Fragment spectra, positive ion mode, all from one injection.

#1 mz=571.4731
79.0545/7% [C6H7+]
81.0705/9% [C6H9+]
83.0861/12% [C6H11+]
91.0547/5% [C7H7+]
93.0702/10% [C7H9+]
95.0861/10% [C7H11+]
97.1017/17% [C7H13+]
105.0700/4% [C8H9+]
107.0860/9% [C8H11+]
109.1015/5% [C8H13+]
111.1173/6% [C8H15+]
121.1014/13% [C9H13+]
135.1171/8% [C10H15+]
137.0603/4% [C8H9O2+]
147.1165/4% [C11H15+]
261.2224/5% [C18H29O+]
336.3735/8%
449.8217/4%
571.4720/100% [C37H63O4+ precursor]
Tentative composition C37H63O4+. Retention 6.4 min.

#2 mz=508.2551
151.0751/4%
161.0600/7% [C10H9O2+]
163.0750/25% [C10H11O2+]
167.0703/100% [C9H11O3+]
177.0910/6% [C11H13O2+]
179.0703/7% [C10H11O3+]
181.0857/8% [C10H13O3+]
193.0857/36% [C11H13O3+]
201.0899/4%
233.1171/5% [C14H17O3+]
323.1292/6%
355.1543/19%
387.1783/14%
405.1912/15% [C22H29O7+]
443.0390/3%
446.5460/3%
Likely formula C26H34O9 ([M+NH4]+, ion C26H38NO9+). Likely class: Dibenzylbutane lignans. Estimated probability 0.82. Retention 6.5 min.
Structure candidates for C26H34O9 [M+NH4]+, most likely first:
  CC=CC(=O)OCC(Cc1cc(OC)c(O)c(OC)c1)C(CO)Cc1cc(OC)c(O)c(OC)c1 (in silico): 0.10
  C=C(C)C(=O)OCC(Cc1cc(OC)c(O)c(OC)c1)C(CO)Cc1cc(OC)c(O)c(OC)c1 (in silico): 0.03
  something else: 0.87

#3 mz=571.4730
79.0548/7% [C6H7+]
81.0703/9% [C6H9+]
83.0861/16% [C6H11+]
93.0703/9% [C7H9+]
95.0861/14% [C7H11+]
97.1013/15% [C7H13+]
105.0699/4% [C8H9+]
107.0858/8% [C8H11+]
109.1013/5% [C8H13+]
111.1168/4% [C8H15+]
119.0857/4% [C9H11+]
121.1014/12% [C9H13+]
135.1173/9% [C10H15+]
137.0597/7% [C8H9O2+]
149.1325/4% [C11H17+]
261.2207/6% [C18H29O+]
336.1286/3%
354.3772/3%
392.8910/3%
404.8636/4%
571.4720/100% [C37H63O4+ precursor]
Tentative composition C37H63O4+. Retention 6.5 min.

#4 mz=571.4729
79.0547/5% [C6H7+]
81.0705/6% [C6H9+]
83.0860/14% [C6H11+]
91.0394/4% [C3H7O3+]
91.0545/4% [C7H7+]
92.9832/3%
93.0703/11% [C7H9+]
95.0858/10% [C7H11+]
97.1016/12% [C7H13+]
107.0859/6% [C8H11+]
109.1013/6% [C8H13+]
111.1171/6% [C8H15+]
121.1011/8% [C9H13+]
123.8602/2%
125.1327/3% [C9H17+]
133.1008/4% [C10H13+]
135.1169/5% [C10H15+]
137.0596/7% [C8H9O2+]
149.1322/4% [C11H17+]
154.0864/5%
154.1847/2%
161.1322/3% [C12H17+]
203.9930/2%
261.2198/4%
571.4715/100% [C37H63O4+ precursor]
Tentative composition C37H63O4+. Retention 6.5 min.

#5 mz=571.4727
79.0546/6% [C6H7+]
81.0704/7% [C6H9+]
83.0860/12% [C6H11+]
91.0548/3% [C7H7+]
93.0702/10% [C7H9+]
95.0858/12% [C7H11+]
97.1017/15% [C7H13+]
107.0858/6% [C8H11+]
109.1015/5% [C8H13+]
111.1169/9% [C8H15+]
121.1014/10% [C9H13+]
123.0656/2% [C4H11O4+]
123.1430/2%
133.1011/4% [C10H13+]
135.1168/7% [C10H15+]
137.0458/4%
137.0592/3% [C8H9O2+]
145.1012/3% [C11H13+]
147.1166/3% [C11H15+]
149.1327/4% [C11H17+]
154.0866/3%
159.1170/3% [C12H15+]
261.2215/7% [C18H29O+]
336.3700/5%
336.4107/6%
571.4716/100% [C37H63O4+ precursor]
Tentative composition C37H63O4+. Retention 6.5 min.

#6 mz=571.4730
79.0548/5% [C6H7+]
81.0705/7% [C6H9+]
83.0862/11% [C6H11+]
85.0290/3% [C4H5O2+]
93.0704/7% [C7H9+]
95.0861/6% [C7H11+]
97.1017/17% [C7H13+]
107.0861/6% [C8H11+]
107.9099/2%
109.1018/3% [C8H13+]
111.1173/8% [C8H15+]
121.1015/11% [C9H13+]
125.1323/3% [C9H17+]
131.0851/3% [C10H11+]
133.1013/4% [C10H13+]
135.1167/7% [C10H15+]
145.1023/3% [C11H13+]
149.1324/4% [C11H17+]
171.9853/3%
172.0515/2% [C11H8O2+•]
261.2206/4% [C18H29O+]
269.2473/3% [C17H33O2+]
336.3355/9%
571.4715/100% [C37H63O4+ precursor]
Tentative composition C37H63O4+. Retention 6.5 min.

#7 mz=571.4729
79.0546/5% [C6H7+]
81.0704/9% [C6H9+]
83.0861/13% [C6H11+]
88.0007/2%
91.0549/3% [C7H7+]
93.0703/10% [C7H9+]
95.0861/7% [C7H11+]
97.1015/15% [C7H13+]
105.0703/3% [C8H9+]
107.0855/6% [C8H11+]
109.1015/5% [C8H13+]
111.1171/8% [C8H15+]
119.0856/3% [C9H11+]
121.1012/13% [C9H13+]
133.1010/4% [C10H13+]
135.1170/9% [C10H15+]
137.0597/4% [C8H9O2+]
149.1314/2%
161.1324/3% [C12H17+]
181.8235/2%
191.0250/3%
261.2210/6% [C18H29O+]
336.2665/3% [C21H36O3+•]
336.3098/7%
418.9216/3%
571.4720/100% [C37H63O4+ precursor]
Tentative composition C37H63O4+. Retention 6.5 min.

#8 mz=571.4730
79.0547/5% [C6H7+]
81.0703/7% [C6H9+]
83.0862/12% [C6H11+]
91.0395/3% [C3H7O3+]
93.0703/9% [C7H9+]
95.0861/9% [C7H11+]
97.1016/13% [C7H13+]
105.0697/3% [C8H9+]
107.0857/6% [C8H11+]
109.1016/4% [C8H13+]
111.1172/4% [C8H15+]
119.0856/5% [C9H11+]
121.1016/8% [C9H13+]
129.1701/3%
131.0867/4% [C10H11+]
133.1013/3% [C10H13+]
135.1168/3% [C10H15+]
137.0603/5% [C8H9O2+]
145.1004/4% [C11H13+]
149.1319/5% [C11H17+]
159.1167/4% [C12H15+]
161.1329/4% [C12H17+]
258.1974/3% [C18H26O+•]
261.2208/3% [C18H29O+]
317.2464/3% [C21H33O2+]
328.1338/3%
330.8665/3%
571.4720/100% [C37H63O4+ precursor]
Tentative composition C37H63O4+. Retention 6.5 min.

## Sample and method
Organism: Piper nigrum
MS platform: Orbitrap Fusion
Study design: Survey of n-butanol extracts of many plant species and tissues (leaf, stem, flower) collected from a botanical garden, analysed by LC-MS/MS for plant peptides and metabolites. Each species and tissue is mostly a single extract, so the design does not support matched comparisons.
Setting: botanical garden, adult live plants
Material: leaf
Data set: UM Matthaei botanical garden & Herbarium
Keywords: Plant peptides
